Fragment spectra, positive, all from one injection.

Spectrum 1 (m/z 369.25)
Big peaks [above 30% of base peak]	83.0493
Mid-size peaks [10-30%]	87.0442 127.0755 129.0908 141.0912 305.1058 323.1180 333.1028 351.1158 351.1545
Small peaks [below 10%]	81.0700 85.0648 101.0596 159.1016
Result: Fragments with one fitting formula: 141.0912 C8H13O2+, 127.0755 C7H11O2+, 83.0493 C5H7O+. RT 2.2 min.

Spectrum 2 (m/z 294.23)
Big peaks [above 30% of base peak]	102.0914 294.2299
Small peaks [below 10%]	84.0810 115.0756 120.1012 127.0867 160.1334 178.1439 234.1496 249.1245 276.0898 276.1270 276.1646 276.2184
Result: Fragments with one fitting formula: 102.0914 C5H12NO+, 84.0810 C5H10N+. RT 1.9 min.

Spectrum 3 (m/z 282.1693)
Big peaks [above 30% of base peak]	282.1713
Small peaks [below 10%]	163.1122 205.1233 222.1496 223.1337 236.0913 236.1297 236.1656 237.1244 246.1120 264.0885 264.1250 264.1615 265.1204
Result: Fragments with one fitting formula: 163.1122 C11H15O+. RT 2.2 min.

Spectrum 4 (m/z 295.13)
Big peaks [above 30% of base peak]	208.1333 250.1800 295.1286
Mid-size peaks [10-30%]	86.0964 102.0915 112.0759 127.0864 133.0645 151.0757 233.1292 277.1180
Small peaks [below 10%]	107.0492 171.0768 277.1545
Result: Fragments with one fitting formula: 151.0757 C9H11O2+, 112.0759 C6H10NO+, 102.0915 C5H12NO+. RT 2.1 min.

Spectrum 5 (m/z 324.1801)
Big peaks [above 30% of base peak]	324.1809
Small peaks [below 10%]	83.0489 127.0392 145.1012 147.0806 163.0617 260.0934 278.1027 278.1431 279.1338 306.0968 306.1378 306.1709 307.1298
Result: Fragments with one fitting formula: 145.1012 C11H13+, 127.0392 C6H7O3+, 83.0489 C5H7O+. RT 2.1 min.

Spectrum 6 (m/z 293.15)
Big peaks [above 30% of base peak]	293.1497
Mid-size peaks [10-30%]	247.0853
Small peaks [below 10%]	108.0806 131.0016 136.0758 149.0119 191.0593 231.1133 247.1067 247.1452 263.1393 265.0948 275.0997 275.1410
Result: Fragments with one fitting formula: 136.0758 C8H10NO+, 108.0806 C7H10N+. RT 2.4 min.

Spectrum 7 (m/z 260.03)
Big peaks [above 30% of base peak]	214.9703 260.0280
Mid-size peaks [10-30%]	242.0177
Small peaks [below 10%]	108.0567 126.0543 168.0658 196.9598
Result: Likely inorganic or metal-containing ion. Estimated probability 0.80. RT 2.2 min.

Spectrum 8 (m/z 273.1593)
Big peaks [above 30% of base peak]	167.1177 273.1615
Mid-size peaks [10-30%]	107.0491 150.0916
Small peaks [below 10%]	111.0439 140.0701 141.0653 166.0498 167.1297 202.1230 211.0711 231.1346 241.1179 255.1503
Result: Fragments with one fitting formula: 167.1177 C9H15N2O+, 150.0916 C9H12NO+, 107.0491 C7H7O+. RT 2.1 min.

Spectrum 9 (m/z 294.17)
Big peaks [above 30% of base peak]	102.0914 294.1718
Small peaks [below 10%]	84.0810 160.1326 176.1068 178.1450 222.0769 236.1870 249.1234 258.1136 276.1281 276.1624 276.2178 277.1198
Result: Fragments with one fitting formula: 102.0914 C5H12NO+, 84.0810 C5H10N+. RT 2.0 min.

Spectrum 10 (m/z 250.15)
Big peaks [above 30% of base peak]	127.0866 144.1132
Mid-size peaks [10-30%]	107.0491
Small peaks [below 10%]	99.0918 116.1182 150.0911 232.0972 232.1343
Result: Fragments with one fitting formula: 144.1132 C6H14N3O+. RT 2.0 min.

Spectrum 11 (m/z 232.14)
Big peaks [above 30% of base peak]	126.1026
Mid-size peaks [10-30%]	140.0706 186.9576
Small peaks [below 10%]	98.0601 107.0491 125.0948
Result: Fragments with one fitting formula: 126.1026 C6H12N3+, 107.0491 C7H7O+. RT 2.2 min.

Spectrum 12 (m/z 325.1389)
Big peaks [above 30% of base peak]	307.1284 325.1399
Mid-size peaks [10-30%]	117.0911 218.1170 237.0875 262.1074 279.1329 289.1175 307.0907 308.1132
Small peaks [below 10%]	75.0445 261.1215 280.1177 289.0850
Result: Fragments with one fitting formula: 117.0911 C6H13O2+, 75.0445 C3H7O2+. RT 2.0 min.

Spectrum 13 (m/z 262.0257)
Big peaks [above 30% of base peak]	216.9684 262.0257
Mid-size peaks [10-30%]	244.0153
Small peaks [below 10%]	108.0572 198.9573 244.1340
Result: Likely inorganic or metal-containing ion. Estimated probability 0.80. RT 2.2 min.

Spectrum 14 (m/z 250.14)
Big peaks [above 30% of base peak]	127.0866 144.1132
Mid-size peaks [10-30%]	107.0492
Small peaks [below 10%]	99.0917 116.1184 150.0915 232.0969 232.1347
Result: Fragments with one fitting formula: 144.1132 C6H14N3O+, 127.0866 C6H11N2O+, 99.0917 C5H11N2+. RT 2.0 min.

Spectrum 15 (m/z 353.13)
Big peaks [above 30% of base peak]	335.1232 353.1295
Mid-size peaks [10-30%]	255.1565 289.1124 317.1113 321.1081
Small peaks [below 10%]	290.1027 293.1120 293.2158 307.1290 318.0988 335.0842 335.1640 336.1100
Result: Likely metal adduct ion. Estimated probability 0.63. RT 2.2 min.

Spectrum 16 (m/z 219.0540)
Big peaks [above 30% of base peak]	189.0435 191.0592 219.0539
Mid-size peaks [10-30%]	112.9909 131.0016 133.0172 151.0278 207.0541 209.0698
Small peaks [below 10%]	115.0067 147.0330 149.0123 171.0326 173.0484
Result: Likely calcium adduct ion: CaC7H15O5+. Estimated probability 0.96. RT 1.9 min.

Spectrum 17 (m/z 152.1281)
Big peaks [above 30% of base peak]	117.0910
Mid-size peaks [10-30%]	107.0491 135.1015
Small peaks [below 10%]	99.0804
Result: Fragments with one fitting formula: 135.1015 C6H15O3+. RT 1.9 min.

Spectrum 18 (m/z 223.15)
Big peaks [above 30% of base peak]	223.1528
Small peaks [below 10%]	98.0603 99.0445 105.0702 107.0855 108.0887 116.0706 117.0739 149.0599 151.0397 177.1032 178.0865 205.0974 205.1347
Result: Fragments with one fitting formula: 107.0855 C8H11+, 105.0702 C8H9+. RT 2.2 min.

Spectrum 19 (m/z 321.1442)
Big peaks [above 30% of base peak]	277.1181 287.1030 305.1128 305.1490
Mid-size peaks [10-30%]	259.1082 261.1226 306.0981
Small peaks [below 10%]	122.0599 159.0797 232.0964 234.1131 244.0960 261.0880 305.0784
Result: Fragments with one fitting formula: 122.0599 C7H8NO+. RT 2.0 min.

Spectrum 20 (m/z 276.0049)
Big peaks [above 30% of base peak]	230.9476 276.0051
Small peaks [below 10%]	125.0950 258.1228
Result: Not annotated. RT 2.3 min.

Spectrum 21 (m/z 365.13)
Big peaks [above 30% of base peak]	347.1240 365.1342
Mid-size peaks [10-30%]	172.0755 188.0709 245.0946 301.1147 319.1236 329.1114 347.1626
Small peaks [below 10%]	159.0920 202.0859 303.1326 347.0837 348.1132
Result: Fragments with one fitting formula: 159.0920 C10H11N2+. Often a marker: 159.0920 (tryptophan immonium); isomers are possible. RT 2.1 min.

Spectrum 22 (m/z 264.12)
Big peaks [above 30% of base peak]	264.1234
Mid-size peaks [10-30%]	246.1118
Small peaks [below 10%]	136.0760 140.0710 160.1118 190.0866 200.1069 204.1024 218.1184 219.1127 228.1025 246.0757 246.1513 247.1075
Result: Fragments with one fitting formula: 140.0710 C7H10NO2+, 136.0760 C8H10NO+. RT 2.0 min.

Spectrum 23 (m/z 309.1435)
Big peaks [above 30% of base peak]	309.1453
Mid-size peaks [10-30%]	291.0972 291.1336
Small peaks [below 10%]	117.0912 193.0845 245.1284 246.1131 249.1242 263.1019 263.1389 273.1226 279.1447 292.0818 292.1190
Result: Fragments with one fitting formula: 117.0912 C6H13O2+. RT 2.3 min.

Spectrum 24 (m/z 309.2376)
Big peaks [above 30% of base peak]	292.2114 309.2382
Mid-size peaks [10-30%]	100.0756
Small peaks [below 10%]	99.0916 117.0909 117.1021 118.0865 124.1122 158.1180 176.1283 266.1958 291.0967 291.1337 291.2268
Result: Fragments with one fitting formula: 117.1021 C5H13N2O+, 100.0756 C5H10NO+, 99.0916 C5H11N2+. RT 2.0 min.

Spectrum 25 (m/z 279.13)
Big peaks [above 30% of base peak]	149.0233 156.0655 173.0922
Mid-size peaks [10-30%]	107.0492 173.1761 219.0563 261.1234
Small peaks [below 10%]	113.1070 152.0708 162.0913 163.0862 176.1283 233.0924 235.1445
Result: Fragments with one fitting formula: 173.0922 C7H13N2O3+, 156.0655 C7H10NO3+, 107.0492 C7H7O+. RT 2.0 min.

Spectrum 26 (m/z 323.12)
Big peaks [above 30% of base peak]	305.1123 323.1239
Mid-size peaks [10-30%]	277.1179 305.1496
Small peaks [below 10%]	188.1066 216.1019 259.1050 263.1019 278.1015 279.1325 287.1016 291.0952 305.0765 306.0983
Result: Unknown. RT 2.1 min.

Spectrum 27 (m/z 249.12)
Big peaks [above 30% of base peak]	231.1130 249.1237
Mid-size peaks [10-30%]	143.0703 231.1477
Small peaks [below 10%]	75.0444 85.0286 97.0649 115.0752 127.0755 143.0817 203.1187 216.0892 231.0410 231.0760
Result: Fragments with one fitting formula: 143.0703 C7H11O3+, 127.0755 C7H11O2+, 85.0286 C4H5O2+. RT 2.4 min.

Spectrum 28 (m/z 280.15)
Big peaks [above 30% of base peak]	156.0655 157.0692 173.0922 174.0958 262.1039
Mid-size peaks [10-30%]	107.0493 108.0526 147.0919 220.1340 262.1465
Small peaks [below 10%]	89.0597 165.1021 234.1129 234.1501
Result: Fragments with one fitting formula: 173.0922 C7H13N2O3+, 156.0655 C7H10NO3+, 147.0919 C9H11N2+. RT 2.1 min.

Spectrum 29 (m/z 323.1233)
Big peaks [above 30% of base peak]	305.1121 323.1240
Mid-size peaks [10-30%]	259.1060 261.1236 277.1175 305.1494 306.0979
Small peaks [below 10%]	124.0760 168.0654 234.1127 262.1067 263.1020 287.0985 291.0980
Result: Fragments with one fitting formula: 168.0654 C8H10NO3+, 124.0760 C7H10NO+. RT 2.3 min.

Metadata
Source given for the study: environmental samples
Acquired on: Q Exactive
Study design: Coral reef dissolved organic matter was extracted from incubation experiments in Hawaii and analysed by untargeted LC-MS/MS. The design likely compares incubations with different benthic organisms and water sources.
Preparation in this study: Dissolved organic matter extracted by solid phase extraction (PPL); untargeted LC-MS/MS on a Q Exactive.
Sample: extract: solid phase extraction PPL; setting: coral reef incubation experiment; material: coral reef dissolved organic matter (PPL extract)
Title: Coral reef DOM - REACTOME Hawaii 2017
